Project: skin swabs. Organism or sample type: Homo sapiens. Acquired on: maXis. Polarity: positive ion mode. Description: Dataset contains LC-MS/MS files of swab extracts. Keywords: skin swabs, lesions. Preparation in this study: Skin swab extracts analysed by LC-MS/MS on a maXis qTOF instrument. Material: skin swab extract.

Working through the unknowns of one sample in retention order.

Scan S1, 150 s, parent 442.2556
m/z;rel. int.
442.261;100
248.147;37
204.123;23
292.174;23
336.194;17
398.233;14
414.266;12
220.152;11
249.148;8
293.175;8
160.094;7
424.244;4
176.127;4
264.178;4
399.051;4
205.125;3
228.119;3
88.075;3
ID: Precursor loses H2O to 424.244. Low-mass fragments fit 88.075 C4H10NO+.

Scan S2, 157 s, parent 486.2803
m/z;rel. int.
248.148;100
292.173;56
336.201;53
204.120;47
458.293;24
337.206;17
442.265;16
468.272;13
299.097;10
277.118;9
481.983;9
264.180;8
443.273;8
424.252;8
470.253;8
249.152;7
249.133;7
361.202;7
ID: Precursor loses H2O to 468.272. Ranked ion formulas (unconfirmed): C23H40N3O8+ (90% of fragment height).

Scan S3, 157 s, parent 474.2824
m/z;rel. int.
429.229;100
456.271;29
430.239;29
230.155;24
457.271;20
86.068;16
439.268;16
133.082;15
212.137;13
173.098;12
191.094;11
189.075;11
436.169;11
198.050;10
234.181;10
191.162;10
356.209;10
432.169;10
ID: Precursor loses H2O to 456.271.

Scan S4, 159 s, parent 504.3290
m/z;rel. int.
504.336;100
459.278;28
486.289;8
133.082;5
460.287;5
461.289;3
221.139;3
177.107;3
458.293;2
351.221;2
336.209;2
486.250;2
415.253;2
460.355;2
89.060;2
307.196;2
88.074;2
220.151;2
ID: Low-mass fragments fit 89.060 C4H9O2+, 88.074 C4H10NO+.

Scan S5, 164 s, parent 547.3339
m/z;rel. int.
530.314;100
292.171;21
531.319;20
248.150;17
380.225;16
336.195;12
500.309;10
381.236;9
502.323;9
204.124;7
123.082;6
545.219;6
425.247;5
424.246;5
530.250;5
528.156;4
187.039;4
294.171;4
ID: Ion formula probably C24H51O13+. This scan alone may not settle the call.

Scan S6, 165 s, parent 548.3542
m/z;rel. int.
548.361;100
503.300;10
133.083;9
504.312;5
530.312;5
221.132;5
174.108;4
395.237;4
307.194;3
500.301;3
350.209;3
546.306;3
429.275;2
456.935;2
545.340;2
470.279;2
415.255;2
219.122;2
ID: Precursor loses C2H7N to 503.300.

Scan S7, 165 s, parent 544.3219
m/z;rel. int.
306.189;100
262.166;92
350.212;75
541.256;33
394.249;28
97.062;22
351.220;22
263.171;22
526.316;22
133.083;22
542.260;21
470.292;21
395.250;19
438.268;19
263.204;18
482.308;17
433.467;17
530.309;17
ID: Precursor loses H2O to 526.316.

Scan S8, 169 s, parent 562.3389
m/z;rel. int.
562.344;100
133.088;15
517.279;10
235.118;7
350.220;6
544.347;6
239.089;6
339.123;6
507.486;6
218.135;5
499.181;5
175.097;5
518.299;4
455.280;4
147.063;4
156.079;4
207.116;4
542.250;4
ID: Precursor loses C2H7N to 517.279.

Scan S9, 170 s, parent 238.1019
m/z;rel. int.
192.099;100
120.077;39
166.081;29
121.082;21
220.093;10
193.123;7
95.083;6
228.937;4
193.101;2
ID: Precursor loses H2O to 220.093. Ranked ion formulas (unconfirmed): C7H16N3O6+ (66% of fragment height).

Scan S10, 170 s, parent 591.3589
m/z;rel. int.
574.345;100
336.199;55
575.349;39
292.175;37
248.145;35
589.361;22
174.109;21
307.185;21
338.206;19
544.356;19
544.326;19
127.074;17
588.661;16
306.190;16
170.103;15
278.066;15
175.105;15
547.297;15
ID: Ion formula probably C26H55O14+. This scan alone may not settle the call. Much of the strong signal is not assigned to this ion.

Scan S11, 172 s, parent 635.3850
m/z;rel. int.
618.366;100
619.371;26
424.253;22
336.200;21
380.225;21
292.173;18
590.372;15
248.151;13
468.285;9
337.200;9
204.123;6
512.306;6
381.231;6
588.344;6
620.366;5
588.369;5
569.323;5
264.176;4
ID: Ion formula probably C28H59O15+. This scan alone may not settle the call.

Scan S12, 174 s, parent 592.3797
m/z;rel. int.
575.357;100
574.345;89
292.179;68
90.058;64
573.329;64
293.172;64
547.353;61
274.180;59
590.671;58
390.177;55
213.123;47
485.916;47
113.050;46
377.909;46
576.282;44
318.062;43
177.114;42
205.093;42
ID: Precursor loses NH3 to 575.357, CH3NO to 547.353.

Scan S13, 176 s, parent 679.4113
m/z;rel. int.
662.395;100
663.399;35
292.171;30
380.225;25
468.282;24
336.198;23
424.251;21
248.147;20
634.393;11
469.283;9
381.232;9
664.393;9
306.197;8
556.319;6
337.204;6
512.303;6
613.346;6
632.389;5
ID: Ion formula probably C30H63O16+. This scan alone may not settle the call.

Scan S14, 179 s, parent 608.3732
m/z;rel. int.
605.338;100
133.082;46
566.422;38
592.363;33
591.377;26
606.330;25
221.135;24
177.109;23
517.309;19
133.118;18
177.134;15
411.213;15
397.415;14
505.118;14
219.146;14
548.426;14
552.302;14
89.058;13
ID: Precursor loses C3H9NO2 to 517.309. Low-mass fragments fit 89.058 C4H9O2+.

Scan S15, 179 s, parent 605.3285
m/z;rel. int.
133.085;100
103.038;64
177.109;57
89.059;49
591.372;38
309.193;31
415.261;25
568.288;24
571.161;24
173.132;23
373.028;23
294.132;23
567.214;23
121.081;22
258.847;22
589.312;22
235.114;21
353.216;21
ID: Low-mass fragments fit 103.038 C4H7O3+, 89.059 C4H9O2+. Possible markers: 89.059 (polyethylene glycol unit).

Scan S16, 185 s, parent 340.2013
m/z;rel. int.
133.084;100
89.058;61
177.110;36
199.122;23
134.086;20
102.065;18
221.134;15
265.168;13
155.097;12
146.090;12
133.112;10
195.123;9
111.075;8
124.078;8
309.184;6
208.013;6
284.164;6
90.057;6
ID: Precursor loses C2H5NO2 to 265.168. Low-mass fragments fit 146.090 C5H12N3O2+, 89.058 C4H9O2+. Possible markers: 89.058 (polyethylene glycol unit).

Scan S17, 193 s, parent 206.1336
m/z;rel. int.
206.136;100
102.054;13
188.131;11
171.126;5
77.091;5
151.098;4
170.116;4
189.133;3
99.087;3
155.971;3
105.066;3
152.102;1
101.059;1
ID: Precursor loses C5H7NO3 to 77.091.

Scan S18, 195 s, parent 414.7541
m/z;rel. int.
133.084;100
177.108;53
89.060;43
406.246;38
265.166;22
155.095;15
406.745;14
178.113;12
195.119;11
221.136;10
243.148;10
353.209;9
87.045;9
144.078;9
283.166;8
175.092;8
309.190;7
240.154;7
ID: Low-mass fragments fit 89.060 C4H9O2+, 87.045 C4H7O2+. Possible markers: 89.060 (polyethylene glycol unit).

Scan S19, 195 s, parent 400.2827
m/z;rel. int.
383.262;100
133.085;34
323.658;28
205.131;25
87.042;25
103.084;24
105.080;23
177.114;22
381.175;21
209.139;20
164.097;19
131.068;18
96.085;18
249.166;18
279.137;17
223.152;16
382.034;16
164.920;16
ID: Low-mass fragments fit 87.042 C4H7O2+.

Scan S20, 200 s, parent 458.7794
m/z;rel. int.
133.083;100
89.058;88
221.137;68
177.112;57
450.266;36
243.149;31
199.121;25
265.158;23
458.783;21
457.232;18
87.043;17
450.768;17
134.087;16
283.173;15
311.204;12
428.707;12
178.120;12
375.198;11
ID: Low-mass fragments fit 89.058 C4H9O2+, 87.043 C4H7O2+. Possible markers: 89.058 (polyethylene glycol unit).

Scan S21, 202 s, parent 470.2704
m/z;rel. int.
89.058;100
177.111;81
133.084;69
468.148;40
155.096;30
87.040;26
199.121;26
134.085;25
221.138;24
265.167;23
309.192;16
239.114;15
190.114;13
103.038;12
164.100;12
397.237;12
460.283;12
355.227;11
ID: Low-mass fragments fit 103.038 C4H7O3+, 89.058 C4H9O2+. Possible markers: 89.058 (polyethylene glycol unit).

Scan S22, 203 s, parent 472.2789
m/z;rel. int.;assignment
133.084;100;C6H13O3+
177.110;76;C8H17O4+
89.058;59;
221.138;39;C10H21O5+
283.170;13;
191.125;8;C9H19O4+
243.146;8;
161.115;7;
199.128;7;
131.072;6;C6H11O3+
130.089;6;
102.065;6;
221.110;6;
175.092;6;
120.076;6;
265.160;5;
465.769;5;
198.122;5;
ID: Ion formula probably C20H42NO11+. This scan alone may not settle the call.

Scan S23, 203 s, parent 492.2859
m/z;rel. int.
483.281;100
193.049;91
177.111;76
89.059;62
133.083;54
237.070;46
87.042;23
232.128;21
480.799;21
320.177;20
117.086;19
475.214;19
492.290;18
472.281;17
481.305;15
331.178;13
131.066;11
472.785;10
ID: Precursor loses HF to 472.281. Low-mass fragments fit 89.059 C4H9O2+, 87.042 C4H7O2+. Possible markers: 89.059 (polyethylene glycol unit).

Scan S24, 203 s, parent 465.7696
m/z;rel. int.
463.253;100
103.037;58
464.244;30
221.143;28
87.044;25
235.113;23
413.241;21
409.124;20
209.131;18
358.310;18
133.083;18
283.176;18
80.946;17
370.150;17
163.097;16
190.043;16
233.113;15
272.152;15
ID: Low-mass fragments fit 103.037 C4H7O3+, 87.044 C4H7O2+.

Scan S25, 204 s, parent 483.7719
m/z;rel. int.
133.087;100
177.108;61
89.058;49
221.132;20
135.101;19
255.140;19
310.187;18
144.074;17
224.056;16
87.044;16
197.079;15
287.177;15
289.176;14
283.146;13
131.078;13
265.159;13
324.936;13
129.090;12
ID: Low-mass fragments fit 135.101 C6H15O3+, 89.058 C4H9O2+, 87.044 C4H7O2+. Possible markers: 89.058 (polyethylene glycol unit).
